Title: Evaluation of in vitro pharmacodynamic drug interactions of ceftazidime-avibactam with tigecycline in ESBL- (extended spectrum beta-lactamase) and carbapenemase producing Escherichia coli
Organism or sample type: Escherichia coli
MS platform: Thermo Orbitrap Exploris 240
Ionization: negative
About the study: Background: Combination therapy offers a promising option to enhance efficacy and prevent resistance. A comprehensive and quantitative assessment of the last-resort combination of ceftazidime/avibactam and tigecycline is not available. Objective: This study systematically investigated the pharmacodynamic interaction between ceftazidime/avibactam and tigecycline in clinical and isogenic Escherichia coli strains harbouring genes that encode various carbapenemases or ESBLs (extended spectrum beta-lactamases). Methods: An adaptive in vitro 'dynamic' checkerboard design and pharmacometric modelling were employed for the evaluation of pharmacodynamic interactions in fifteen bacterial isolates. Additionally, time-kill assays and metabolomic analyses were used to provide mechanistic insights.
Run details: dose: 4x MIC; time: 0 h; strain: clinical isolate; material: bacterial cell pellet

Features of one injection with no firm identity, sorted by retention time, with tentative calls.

{"id": "F1", "parentMz": 229.0832, "chargeState": "1-", "rtSec": 456, "energy": 77, "mz_values": [141.0674,185.0569,124.0407,85.0410,113.0721,180.1230,85.1027], "intensity_values": [1000,820,140,121,115,99,96], "assignment": ["C6H9N2O2- loss of C3H4O3","C7H9N2O4- loss of C2H4O","C6H6NO2-","C3H5N2O-","C5H9N2O-","","C6H13-"]}
ID: Likely CC(O)C(NC(=O)C1CCC(=O)N1)C(=O)O or a close isomer (C9H14N2O5, [M-H]-). Class: Carboxylic acids and derivatives. Confidence 0.71.
Structure candidates for C9H14N2O5 [M-H]-, most likely first: 71% CC(O)C(NC(=O)C1CCC(=O)N1)C(=O)O; 29% not listed

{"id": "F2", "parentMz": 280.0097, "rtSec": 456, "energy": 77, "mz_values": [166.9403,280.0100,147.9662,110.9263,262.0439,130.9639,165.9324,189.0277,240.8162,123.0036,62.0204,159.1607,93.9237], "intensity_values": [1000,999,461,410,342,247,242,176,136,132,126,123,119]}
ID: Likely inorganic or metal-containing ion. Confidence 0.80.

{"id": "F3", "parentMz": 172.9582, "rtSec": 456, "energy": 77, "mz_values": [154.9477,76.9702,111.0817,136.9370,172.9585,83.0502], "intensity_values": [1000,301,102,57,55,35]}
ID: Likely inorganic or metal-containing ion. This scan alone may not settle the call. Confidence 0.78. The spectrum may be mixed.

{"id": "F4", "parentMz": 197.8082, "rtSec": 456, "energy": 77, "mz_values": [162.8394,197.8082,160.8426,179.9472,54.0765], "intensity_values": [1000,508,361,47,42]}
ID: Likely inorganic or metal-containing ion. Confidence 0.65.

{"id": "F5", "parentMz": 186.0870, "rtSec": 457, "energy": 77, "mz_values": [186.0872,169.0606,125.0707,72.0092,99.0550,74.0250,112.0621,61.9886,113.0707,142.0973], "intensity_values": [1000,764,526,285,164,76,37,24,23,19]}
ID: Losses from the precursor: NH3 to 169.0606.

{"id": "F6", "parentMz": 117.0195, "chargeState": "1-", "rtSec": 457, "energy": 77, "mz_values": [73.0297,117.0196,99.0090], "intensity_values": [1000,394,87], "assignment": ["C3H5O2- loss of CO2","precursor","C4H3O3- loss of H2O"]}
ID: [M-H]- of C4H6O4; a weak lead is Succinic acid, O=C(O)CCC(=O)O or something close to it. Confidence 0.62.
Structure candidates for C4H6O4 [M-H]-, most likely first: 47% Succinic acid, O=C(O)CCC(=O)O; 53% not listed

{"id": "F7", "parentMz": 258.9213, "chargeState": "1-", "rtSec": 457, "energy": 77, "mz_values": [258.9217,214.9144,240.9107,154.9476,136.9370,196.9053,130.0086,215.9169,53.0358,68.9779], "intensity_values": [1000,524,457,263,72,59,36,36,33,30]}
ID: Likely inorganic or metal-containing ion. Confidence 0.80.

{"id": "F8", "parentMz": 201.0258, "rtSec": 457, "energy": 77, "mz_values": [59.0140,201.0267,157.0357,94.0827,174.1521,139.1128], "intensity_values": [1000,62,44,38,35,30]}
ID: Candidate ion formulas, none certain: C5H13O4S2-, score 0.10.

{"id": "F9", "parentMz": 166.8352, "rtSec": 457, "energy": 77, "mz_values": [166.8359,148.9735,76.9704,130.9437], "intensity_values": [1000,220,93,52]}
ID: Likely inorganic or metal-containing ion. This scan alone may not settle the call. Confidence 0.78. The spectrum may be mixed.

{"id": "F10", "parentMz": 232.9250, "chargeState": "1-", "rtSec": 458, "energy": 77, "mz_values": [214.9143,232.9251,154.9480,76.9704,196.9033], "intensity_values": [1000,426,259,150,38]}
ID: Likely inorganic or metal-containing ion. Confidence 0.80.

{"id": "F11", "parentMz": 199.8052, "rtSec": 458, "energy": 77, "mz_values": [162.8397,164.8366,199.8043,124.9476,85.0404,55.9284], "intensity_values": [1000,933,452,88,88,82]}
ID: Likely inorganic or metal-containing ion. This scan alone may not settle the call. Confidence 0.78.

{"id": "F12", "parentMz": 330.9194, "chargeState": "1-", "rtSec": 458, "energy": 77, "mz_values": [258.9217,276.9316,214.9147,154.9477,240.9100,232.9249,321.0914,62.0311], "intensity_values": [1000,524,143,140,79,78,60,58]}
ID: Likely inorganic or metal-containing ion. Confidence 0.80.

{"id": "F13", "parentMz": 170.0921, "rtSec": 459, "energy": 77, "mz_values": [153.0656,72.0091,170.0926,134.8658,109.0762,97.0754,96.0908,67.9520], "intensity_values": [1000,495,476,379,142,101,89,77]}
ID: Losses from the precursor: NH3 to 153.0656.

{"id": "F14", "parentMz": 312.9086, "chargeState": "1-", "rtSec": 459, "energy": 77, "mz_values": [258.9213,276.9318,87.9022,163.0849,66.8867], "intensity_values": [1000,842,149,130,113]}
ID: Likely inorganic or metal-containing ion. Confidence 0.65.

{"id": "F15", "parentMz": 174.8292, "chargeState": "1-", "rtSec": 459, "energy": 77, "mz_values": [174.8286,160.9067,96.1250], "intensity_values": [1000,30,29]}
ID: Likely inorganic or metal-containing ion. This scan alone may not settle the call. Confidence 0.78.

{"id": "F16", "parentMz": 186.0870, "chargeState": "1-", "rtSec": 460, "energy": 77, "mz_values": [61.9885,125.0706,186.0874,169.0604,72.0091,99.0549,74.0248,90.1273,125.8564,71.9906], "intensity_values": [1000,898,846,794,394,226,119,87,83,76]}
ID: Losses from the precursor: NH3 to 169.0604.

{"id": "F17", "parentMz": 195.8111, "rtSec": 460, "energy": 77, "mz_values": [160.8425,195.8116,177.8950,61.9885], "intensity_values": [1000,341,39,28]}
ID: Likely inorganic or metal-containing ion. This scan alone may not settle the call. Confidence 0.76.

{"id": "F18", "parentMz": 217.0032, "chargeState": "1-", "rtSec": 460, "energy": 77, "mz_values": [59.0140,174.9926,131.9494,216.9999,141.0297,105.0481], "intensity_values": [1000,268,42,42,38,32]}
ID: Losses from the precursor: C2H2O to 174.9926.

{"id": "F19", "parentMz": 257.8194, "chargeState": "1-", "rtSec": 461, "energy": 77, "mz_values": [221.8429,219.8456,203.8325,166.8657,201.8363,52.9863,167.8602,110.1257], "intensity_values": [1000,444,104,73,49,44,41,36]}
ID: Likely inorganic or metal-containing ion. Confidence 0.80.

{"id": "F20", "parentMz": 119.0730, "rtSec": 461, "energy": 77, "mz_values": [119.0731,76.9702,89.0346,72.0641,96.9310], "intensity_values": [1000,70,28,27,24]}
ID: Likely inorganic or metal-containing ion. This scan alone may not settle the call. Confidence 0.78.

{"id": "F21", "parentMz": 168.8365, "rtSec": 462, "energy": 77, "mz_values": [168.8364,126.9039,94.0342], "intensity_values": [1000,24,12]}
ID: Likely inorganic or metal-containing ion. This scan alone may not settle the call. Confidence 0.75.

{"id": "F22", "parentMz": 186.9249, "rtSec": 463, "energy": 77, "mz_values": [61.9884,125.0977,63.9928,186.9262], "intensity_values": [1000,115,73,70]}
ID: Likely inorganic or metal-containing ion. This scan alone may not settle the call. Confidence 0.78.

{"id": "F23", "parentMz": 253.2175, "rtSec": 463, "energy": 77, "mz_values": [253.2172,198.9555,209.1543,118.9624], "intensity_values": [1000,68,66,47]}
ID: Likely formula C16H30O2 ([M-H]-, ion C16H29O2-).

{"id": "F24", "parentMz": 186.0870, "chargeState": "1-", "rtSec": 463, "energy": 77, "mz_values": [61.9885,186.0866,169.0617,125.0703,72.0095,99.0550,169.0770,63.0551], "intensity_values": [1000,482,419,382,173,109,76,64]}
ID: No annotation.

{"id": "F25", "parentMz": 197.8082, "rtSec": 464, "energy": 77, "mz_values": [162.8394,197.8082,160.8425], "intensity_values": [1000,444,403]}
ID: Likely inorganic or metal-containing ion. This scan alone may not settle the call. Confidence 0.78.

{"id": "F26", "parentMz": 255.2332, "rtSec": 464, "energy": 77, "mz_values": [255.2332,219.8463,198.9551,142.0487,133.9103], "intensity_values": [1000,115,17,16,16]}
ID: Ion formula C16H31O2-; adduct and structure open.

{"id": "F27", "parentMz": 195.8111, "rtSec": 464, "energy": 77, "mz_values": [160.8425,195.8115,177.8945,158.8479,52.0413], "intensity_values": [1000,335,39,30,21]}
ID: Likely inorganic or metal-containing ion. Confidence 0.80.

{"id": "F28", "parentMz": 117.0195, "rtSec": 464, "energy": 77, "mz_values": [73.0296,117.0196,99.0090,99.9261,59.0145], "intensity_values": [1000,320,93,35,26], "assignment": ["C3H5O2- loss of CO2","precursor","C4H3O3- loss of H2O","",""]}
ID: [M-H]- of C4H6O4, probably Succinic acid, O=C(O)CCC(=O)O. Confidence 0.78.
Structure candidates for C4H6O4 [M-H]-, most likely first: 78% Succinic acid, O=C(O)CCC(=O)O; 22% not listed

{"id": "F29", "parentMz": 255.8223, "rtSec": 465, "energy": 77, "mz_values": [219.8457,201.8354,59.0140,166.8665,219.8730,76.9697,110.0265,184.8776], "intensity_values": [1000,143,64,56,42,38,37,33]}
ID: Likely inorganic or metal-containing ion. Confidence 0.80.
